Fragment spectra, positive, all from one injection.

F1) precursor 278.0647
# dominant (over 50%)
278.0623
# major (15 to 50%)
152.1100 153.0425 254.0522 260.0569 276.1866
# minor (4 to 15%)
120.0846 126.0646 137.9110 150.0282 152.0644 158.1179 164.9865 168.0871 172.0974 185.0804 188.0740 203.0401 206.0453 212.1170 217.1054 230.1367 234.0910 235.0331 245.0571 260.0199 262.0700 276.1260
No confident match or formula. Retention time: 2.0 min.

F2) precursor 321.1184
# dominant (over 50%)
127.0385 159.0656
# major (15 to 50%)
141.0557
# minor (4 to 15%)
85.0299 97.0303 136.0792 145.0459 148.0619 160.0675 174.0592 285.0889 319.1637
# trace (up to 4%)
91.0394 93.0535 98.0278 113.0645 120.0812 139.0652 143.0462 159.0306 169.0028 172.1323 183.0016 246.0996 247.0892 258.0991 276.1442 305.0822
C13H21O9+; most likely C13H20O9 as [M+H]+. No structure assigned. This scan alone may not settle the call. Estimated probability 0.75. Retention time: 2.1 min.
Fragment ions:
  127.0385 C6H7O3+
  141.0557 C7H9O3+
  159.0656 C7H11O4+

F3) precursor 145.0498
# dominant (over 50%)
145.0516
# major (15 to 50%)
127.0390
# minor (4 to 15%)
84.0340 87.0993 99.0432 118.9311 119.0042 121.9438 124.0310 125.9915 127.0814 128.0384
Precursor loses H2O to 127.0390, CH2O2 to 99.0432. Retention time: 2.1 min.

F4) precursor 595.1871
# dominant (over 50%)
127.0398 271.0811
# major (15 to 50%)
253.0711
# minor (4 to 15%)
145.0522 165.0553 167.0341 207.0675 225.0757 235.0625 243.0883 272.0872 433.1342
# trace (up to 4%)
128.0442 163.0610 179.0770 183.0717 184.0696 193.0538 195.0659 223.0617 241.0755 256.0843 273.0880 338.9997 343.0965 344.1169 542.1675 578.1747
Best ion formula, uncertain: C24H35O17+. This scan alone may not settle the call. Estimated probability 0.81. Retention time: 2.1 min.
Fragment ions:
  127.0398 C6H7O3+
  165.0553 C9H9O3+
  167.0341 C8H7O4+
  225.0757 C11H13O5+
  235.0625 C12H11O5+
  243.0883 C11H15O6+
  253.0711 C12H13O6+
  271.0811 C12H15O7+
  433.1342 C18H25O12+

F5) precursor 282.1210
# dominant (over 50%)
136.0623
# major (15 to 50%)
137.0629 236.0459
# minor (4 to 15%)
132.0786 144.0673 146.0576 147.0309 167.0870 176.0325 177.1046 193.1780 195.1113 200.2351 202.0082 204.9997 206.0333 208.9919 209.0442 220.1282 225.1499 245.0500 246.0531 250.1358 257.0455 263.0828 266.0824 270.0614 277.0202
Best ion formula, uncertain: C11H16N5O4+. This scan alone may not settle the call. Estimated probability 0.73. Retention time: 2.1 min.
Fragment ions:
  136.0623 C5H6N5+
  176.0325 C7H4N4O2+•
  195.1113 C8H13N5O+•
  209.0442 C8H7N3O4+•

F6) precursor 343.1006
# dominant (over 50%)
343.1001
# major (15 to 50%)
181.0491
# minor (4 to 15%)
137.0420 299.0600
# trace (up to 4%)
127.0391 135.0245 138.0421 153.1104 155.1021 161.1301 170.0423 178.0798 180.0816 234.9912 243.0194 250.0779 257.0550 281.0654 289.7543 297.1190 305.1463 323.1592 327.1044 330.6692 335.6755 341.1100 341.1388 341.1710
The ion is C13H20NaO9+. Another ion of the same compound would help confirm this. Retention time: 2.1 min.

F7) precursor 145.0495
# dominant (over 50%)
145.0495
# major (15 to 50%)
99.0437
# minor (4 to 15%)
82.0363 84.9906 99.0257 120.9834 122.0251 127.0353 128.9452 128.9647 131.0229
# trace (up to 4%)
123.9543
The ion is C6H9O4+. Possibly formed in the source. Retention time: 2.1 min.

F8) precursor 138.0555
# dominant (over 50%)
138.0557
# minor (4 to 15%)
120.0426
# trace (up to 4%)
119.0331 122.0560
The ion is C7H8NO2+. Retention time: 2.1 min.

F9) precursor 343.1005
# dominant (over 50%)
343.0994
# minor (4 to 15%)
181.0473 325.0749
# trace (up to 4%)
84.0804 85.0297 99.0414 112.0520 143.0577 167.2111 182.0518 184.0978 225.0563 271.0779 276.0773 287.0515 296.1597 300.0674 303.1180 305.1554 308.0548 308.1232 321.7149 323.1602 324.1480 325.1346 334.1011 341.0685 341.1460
Precursor loses C6H10O5 to 181.0473. By mass alone: 85.0297 C4H5O2+, 84.0804 C5H10N+. Often a marker: 84.0804 (lysine or pipecolate immonium); isomers are possible. Retention time: 2.1 min.

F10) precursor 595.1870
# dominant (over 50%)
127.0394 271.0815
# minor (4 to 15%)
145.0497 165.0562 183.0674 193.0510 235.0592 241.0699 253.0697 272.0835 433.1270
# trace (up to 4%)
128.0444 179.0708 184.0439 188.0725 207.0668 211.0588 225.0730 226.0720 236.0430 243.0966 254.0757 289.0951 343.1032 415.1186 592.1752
Best ion formula, uncertain: C24H35O17+. This scan alone may not settle the call. Estimated probability 0.80. Retention time: 2.1 min.
Fragment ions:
  127.0394 C6H7O3+
  145.0497 C6H9O4+
  165.0562 C9H9O3+
  193.0510 C10H9O4+
  235.0592 C12H11O5+
  241.0699 C11H13O6+
  253.0697 C12H13O6+
  271.0815 C12H15O7+

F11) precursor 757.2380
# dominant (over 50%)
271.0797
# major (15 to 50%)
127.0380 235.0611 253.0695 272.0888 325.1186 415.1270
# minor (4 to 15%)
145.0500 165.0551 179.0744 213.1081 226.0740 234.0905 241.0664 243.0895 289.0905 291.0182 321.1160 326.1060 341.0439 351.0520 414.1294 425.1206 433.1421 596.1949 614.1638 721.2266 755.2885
Best ion formula, uncertain: C30H45O22+. Estimated probability 0.63. Retention time: 2.1 min.
Fragment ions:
  127.0380 C6H7O3+
  145.0500 C6H9O4+
  165.0551 C9H9O3+
  235.0611 C12H11O5+
  253.0695 C12H13O6+
  272.0888 C12H16O7+•
  289.0905 C12H17O8+
  291.0182 C6H11O13+
  351.0520 C19H11O7+
  415.1270 C18H23O11+
  596.1949 C24H36O17+•

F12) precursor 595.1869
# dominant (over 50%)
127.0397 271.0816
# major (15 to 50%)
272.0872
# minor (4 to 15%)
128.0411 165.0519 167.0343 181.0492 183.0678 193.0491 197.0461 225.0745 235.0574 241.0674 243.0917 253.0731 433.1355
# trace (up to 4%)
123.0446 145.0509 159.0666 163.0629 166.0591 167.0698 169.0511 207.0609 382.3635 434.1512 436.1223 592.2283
Best ion formula, uncertain: C24H35O17+. This scan alone may not settle the call. Estimated probability 0.80. Retention time: 2.2 min.
Fragment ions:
  127.0397 C6H7O3+
  167.0343 C8H7O4+
  181.0492 C9H9O4+
  193.0491 C10H9O4+
  197.0461 C9H9O5+
  253.0731 C12H13O6+
  271.0816 C12H15O7+
  433.1355 C18H25O12+

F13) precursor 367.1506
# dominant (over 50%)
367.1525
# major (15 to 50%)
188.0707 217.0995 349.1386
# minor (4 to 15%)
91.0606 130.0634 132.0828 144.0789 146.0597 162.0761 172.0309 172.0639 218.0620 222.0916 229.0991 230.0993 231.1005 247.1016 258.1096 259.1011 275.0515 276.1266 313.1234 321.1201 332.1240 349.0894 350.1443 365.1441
Best ion formula, uncertain: C17H23N2O7+. Estimated probability 0.62. Retention time: 2.2 min.
Structure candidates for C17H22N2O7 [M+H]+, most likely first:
  N-(1-Deoxy-1-fructosyl)tryptophan, O=C(O)C(Cc1c[nH]c2ccccc12)NCC1(O)OC(CO)C(O)C1O, p=0.30
  O=C(O)C(Cc1c[nH]c2ccccc12)NCC1(O)OCC(O)C(O)C1O, p=0.07
  O=C(O)C(Cc1c[nH]c2ccccc12)NC1(CO)OC(CO)C(O)C1O, p=0.05
  something else, p=0.58
Fragment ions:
  146.0597 C9H8NO+
  162.0761 C6H12NO4+
  172.0639 C10H8N2O+•
  188.0707 C11H10NO2+
  218.0620 C15H8NO+
  222.0916 C15H12NO+
  229.0991 C13H13N2O2+
  231.1005 C14H15O3+
  258.1096 C12H18O6+•
  321.1201 C16H19NO6+•
  349.1386 C17H21N2O6+
  367.1525 C17H23N2O7+ precursor

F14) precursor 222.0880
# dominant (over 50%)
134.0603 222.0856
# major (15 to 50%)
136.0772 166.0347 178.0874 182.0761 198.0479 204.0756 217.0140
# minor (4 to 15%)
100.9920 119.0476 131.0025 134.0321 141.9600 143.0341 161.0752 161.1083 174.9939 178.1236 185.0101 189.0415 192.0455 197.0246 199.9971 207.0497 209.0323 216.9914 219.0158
Formula candidates: C10H12N3O3+ (36% of fragment height). The first would be C10H11N3O3 as [M+H]+. If C10H12N3O3+: main product ions: 204.0756 C10H10N3O2+, 136.0772 C8H10NO+, 134.0603 C8H8NO+. Retention time: 2.2 min.

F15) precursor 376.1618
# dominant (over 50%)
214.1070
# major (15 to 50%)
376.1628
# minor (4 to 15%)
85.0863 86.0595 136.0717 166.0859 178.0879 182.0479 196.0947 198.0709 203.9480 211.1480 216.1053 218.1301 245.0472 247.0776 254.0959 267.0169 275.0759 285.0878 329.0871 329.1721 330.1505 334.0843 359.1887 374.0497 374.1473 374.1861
Precursor loses C6H10O5 to 214.1070. By mass alone: 86.0595 C4H8NO+. Retention time: 2.2 min.

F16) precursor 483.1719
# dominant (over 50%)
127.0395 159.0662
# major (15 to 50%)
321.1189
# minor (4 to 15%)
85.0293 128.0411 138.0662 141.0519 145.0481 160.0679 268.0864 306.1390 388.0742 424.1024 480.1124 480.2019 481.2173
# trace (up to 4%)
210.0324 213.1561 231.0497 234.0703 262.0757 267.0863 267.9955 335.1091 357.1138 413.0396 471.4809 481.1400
Precursor loses C6H10O5 to 321.1189, C12H20O10 to 159.0662. Retention time: 2.2 min.

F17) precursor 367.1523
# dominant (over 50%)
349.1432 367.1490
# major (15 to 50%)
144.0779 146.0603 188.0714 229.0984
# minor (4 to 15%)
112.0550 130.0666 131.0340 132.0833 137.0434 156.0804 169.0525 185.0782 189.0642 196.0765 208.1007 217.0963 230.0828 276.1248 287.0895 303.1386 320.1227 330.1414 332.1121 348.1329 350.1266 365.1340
C17H23N2O7+; most likely C17H22N2O7 as [M+H]+. No structure assigned. This scan alone may not settle the call. Estimated probability 0.77. Retention time: 2.2 min.
Structure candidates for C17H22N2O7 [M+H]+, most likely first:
  1-beta-D-Glucopyranosyl-L-tryptophan, NC(Cc1cn(C2OC(CO)C(O)C(O)C2O)c2ccccc12)C(=O)O, p=0.37
  O=C(O)C(Cc1c[nH]c2ccccc12)NCC(=O)C(O)C(O)C(O)CO, p=0.07
  N-(1-Deoxy-1-fructosyl)tryptophan, O=C(O)C(Cc1c[nH]c2ccccc12)NCC1(O)OC(CO)C(O)C1O, p=0.04
  something else, p=0.52
Fragment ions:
  130.0666 C9H8N+
  131.0340 C5H7O4+
  146.0603 C9H8NO+
  156.0804 C11H10N+
  169.0525 C11H7NO+•
  185.0782 C4H13N2O6+
  188.0714 C11H10NO2+
  196.0765 C13H10NO+
  208.1007 C14H12N2+•
  217.0963 C12H13N2O2+
  229.0984 C13H13N2O2+
  230.0828 C13H12NO3+
  276.1248 C15H18NO4+
  287.0895 C11H15N2O7+
  332.1121 C17H18NO6+
  348.1329 C17H20N2O6+•
  350.1266 C17H20NO7+
  367.1490 C17H23N2O7+ precursor

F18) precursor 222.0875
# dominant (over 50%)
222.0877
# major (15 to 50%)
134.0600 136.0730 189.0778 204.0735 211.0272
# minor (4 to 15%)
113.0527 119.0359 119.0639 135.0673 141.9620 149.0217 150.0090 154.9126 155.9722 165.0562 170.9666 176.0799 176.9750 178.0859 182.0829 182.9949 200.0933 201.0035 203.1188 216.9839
Best ion formula, uncertain: C10H12N3O3+. Retention time: 2.2 min.

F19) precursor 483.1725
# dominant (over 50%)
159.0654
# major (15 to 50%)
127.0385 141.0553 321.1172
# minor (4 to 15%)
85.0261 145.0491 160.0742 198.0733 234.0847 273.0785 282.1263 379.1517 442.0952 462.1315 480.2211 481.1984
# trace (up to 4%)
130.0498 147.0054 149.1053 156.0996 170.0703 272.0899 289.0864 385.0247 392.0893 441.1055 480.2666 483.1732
C19H31O14+; most likely C19H30O14 as [M+H]+. No structure assigned. Estimated probability 0.84. Retention time: 2.2 min.
Fragment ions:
  127.0385 C6H7O3+
  141.0553 C7H9O3+
  145.0491 C6H9O4+
  159.0654 C7H11O4+
  321.1172 C13H21O9+
  483.1732 C19H31O14+ precursor

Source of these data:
Source: Mus musculus
MS platform: maXis
Treatment: saline, Streptococcus
Material: liver
Title: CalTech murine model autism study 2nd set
